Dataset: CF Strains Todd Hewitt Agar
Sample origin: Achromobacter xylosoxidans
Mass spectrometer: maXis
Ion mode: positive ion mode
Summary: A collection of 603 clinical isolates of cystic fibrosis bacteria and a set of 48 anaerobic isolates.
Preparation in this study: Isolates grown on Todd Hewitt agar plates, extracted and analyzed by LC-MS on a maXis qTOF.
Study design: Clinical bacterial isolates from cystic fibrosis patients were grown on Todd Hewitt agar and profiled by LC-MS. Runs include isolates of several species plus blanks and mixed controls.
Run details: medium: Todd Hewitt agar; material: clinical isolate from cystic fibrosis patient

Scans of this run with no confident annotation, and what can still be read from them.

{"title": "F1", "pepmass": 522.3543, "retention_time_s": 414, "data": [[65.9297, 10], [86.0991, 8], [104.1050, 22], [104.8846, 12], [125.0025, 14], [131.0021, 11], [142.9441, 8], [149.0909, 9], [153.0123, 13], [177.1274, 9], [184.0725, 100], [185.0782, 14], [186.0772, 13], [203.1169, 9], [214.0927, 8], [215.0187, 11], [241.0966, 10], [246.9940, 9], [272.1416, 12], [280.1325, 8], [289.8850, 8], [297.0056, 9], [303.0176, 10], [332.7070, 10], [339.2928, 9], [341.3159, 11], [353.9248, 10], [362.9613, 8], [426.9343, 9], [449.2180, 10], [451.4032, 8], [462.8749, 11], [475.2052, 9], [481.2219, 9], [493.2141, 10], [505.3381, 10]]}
The ion is C26H53NO7P+.

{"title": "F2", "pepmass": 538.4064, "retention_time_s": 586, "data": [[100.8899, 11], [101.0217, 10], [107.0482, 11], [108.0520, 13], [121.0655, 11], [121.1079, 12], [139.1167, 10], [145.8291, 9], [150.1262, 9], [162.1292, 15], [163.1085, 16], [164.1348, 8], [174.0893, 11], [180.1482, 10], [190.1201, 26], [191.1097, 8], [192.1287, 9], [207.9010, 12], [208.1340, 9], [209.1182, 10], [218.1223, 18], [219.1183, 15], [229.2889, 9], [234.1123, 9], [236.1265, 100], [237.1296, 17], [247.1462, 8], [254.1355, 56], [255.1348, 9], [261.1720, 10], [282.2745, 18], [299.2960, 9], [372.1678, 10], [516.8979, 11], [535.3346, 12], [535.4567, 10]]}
Ion formula probably C31H56NO6+. This scan alone may not settle the call.

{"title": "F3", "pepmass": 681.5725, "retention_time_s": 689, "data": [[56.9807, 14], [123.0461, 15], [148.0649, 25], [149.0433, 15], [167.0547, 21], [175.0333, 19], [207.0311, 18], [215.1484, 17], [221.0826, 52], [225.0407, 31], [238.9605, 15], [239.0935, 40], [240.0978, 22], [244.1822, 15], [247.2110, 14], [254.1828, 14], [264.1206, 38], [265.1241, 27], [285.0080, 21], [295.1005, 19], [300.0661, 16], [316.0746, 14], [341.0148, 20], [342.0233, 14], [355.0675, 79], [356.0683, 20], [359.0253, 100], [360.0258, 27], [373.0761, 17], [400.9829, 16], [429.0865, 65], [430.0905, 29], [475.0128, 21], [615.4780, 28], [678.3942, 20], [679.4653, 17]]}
Likely siloxane background ion. This scan alone may not settle the call.

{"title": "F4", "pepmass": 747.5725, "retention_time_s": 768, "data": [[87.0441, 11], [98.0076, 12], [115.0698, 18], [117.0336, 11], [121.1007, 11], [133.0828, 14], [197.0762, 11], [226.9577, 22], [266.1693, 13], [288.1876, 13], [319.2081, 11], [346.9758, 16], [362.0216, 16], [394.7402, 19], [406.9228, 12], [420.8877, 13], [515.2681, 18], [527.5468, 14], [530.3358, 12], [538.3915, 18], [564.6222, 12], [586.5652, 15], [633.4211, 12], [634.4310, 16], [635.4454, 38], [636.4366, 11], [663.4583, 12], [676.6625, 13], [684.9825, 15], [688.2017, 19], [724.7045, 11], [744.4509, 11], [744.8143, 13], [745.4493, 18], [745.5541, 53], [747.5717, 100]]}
By mass alone: 121.1007 C9H13+, 87.0441 C4H7O2+. No formula scored well. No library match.

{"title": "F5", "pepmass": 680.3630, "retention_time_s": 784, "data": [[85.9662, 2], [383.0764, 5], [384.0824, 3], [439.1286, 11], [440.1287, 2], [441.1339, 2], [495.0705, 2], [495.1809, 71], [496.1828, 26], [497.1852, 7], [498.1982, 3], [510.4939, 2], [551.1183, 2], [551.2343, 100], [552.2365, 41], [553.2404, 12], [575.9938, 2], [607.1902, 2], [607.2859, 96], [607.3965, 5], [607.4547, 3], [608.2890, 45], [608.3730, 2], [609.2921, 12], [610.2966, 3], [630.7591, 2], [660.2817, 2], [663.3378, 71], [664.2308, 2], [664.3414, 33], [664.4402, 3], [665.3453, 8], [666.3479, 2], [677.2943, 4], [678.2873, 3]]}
Losses from the precursor: NH3 to 663.3378. No formula scored well. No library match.
